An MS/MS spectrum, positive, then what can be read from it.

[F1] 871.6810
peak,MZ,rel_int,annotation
1,868.9259,49,
2,864.7617,956,
3,864.6664,152,
4,857.7416,98,
5,854.7206,96,
6,853.7225,229,
7,847.7361,159,
8,829.7283,57,
9,615.4960,999,
10,591.4977,983,
11,589.4807,653,
12,577.5159,626,
13,576.5014,46,
14,575.5007,105,
15,573.4836,143,
16,551.5015,550,
17,467.3751,49,C28H51O5+
18,277.2150,229,
Call: Ion formula probably C55H92NaO6+. RT = 9.7 min

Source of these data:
Organism or sample type: Rattus norvegicus
Preparation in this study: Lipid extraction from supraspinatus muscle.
Run details: material: supraspinatus muscle; setting: left shoulder; health: rotator cuff tear; time: 60 days after surgery
Project: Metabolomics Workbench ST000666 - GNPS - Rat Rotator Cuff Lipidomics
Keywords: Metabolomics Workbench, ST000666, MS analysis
